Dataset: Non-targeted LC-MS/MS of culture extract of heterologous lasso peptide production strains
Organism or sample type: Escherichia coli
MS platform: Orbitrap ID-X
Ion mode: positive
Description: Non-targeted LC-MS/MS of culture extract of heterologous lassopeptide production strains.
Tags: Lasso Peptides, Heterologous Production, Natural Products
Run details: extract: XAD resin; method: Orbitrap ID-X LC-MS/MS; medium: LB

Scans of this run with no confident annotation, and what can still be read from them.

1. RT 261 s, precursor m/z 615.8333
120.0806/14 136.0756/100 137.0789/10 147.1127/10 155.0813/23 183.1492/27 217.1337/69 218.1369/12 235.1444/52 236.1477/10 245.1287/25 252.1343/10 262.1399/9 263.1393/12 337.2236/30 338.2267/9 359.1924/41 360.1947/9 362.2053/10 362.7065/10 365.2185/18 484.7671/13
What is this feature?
Low-mass fragments fit 155.0813 C7H11N2O2+, 147.1127 C6H15N2O2+, 136.0756 C8H10NO+, 120.0806 C8H10N+. Often a marker: 136.0756 (tyrosine immonium); isomers are possible. Formula: undetermined. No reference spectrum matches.

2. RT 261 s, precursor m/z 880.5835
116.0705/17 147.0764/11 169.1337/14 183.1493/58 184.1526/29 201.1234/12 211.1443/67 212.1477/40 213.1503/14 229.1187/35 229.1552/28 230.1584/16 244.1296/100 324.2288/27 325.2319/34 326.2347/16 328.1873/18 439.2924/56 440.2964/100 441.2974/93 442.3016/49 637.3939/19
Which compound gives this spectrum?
Low-mass fragments fit 169.1337 C9H17N2O+, 147.0764 C5H11N2O3+, 116.0705 C5H10NO2+. Formula: undetermined. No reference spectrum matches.

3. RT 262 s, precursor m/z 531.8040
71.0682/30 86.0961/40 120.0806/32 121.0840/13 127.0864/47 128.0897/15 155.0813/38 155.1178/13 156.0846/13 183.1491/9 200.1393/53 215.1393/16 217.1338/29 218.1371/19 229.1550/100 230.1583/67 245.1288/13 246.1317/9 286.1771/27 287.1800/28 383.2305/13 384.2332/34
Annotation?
Low-mass fragments fit 155.1178 C8H15N2O+, 155.0813 C7H11N2O2+, 127.0864 C6H11N2O+, 120.0806 C8H10N+, 86.0961 C5H12N+. Often a marker: 120.0806 (phenylalanine immonium), 86.0961 (leucine or isoleucine immonium); isomers are possible. Formula: undetermined. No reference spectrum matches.

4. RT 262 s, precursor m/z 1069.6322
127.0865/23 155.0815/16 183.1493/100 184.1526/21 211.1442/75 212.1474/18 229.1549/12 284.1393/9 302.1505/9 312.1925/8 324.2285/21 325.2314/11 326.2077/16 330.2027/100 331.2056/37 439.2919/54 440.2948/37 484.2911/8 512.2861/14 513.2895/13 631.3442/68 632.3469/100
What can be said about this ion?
Low-mass fragments fit 155.0815 C7H11N2O2+, 127.0865 C6H11N2O+. Formula: undetermined. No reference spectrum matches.

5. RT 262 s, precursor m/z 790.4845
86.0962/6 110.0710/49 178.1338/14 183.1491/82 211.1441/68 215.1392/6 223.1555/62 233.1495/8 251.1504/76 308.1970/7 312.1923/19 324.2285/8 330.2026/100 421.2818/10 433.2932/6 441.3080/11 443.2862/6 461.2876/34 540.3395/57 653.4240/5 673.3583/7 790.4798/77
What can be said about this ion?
Low-mass fragments fit 110.0710 C5H8N3+, 86.0962 C5H12N+. Often a marker: 110.0710 (histidine immonium); isomers are possible. Formula: undetermined. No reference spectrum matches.

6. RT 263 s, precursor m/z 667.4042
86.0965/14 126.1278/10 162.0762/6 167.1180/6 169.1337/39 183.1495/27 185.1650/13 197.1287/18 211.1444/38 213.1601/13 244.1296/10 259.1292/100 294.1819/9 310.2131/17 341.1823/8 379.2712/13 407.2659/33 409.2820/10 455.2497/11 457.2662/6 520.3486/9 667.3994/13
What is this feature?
Tentative composition C32H55N6O9+. Estimated probability 0.64.
Annotated peaks: 86.0965 C5H12N+; 126.1278 C8H16N+; 162.0762 C6H12NO4+; 167.1180 C9H15N2O+; 169.1337 C9H17N2O+; 183.1495 C10H19N2O+; 185.1650 C10H21N2O+; 197.1287 C10H17N2O2+; 211.1444 C11H19N2O2+; 213.1601 C11H21N2O2+; 244.1296 C10H18N3O4+; 294.1819 C15H24N3O3+; 310.2131 C16H28N3O3+; 341.1823 C15H25N4O5+; 379.2712 C20H35N4O3+; 407.2659 C21H35N4O4+; 455.2497 C21H35N4O7+; 457.2662 C21H37N4O7+; 667.3994 C32H55N6O9+ (precursor)
Structure candidates for C32H54N6O9 [M+H]+, most likely first: CC(C)CC(NC(=O)C(N)C(C)C)C(=O)N1CCCC1C(=O)NC(C(=O)N1CCCC1C(=O)NC(CCCC(=O)O)C(=O)O)C(C)C (in silico): 8%; COC(=O)C(CCC(=O)O)NC(=O)C1CCCN1C(=O)C(NC(=O)C1CCCN1C(=O)C(CC(C)C)NC(=O)C(N)C(C)C)C(C)C (in silico): 3%; something else: 89%

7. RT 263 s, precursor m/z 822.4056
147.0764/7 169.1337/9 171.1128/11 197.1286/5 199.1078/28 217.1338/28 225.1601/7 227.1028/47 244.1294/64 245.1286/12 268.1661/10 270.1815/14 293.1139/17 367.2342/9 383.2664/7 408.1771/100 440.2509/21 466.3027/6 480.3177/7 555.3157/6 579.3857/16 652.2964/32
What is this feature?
Tentative composition C36H61N7NaO11S+. This ion alone may not settle the call. Estimated probability 0.53.
Annotated peaks: 147.0764 C5H11N2O3+; 169.1337 C9H17N2O+; 171.1128 C8H15N2O2+; 197.1286 C10H17N2O2+; 199.1078 C9H15N2O3+; 217.1338 C13H17N2O+; 225.1601 C12H21N2O2+; 227.1028 C10H15N2O4+; 244.1294 C10H18N3O4+; 270.1815 C13H24N3O3+

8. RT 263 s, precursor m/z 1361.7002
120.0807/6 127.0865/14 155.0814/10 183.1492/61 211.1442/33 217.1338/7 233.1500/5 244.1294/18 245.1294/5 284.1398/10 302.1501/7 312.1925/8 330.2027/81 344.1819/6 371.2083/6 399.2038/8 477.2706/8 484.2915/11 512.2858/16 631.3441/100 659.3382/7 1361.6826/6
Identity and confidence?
Low-mass fragments fit 155.0814 C7H11N2O2+, 127.0865 C6H11N2O+, 120.0807 C8H10N+. Formula: undetermined. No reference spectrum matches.
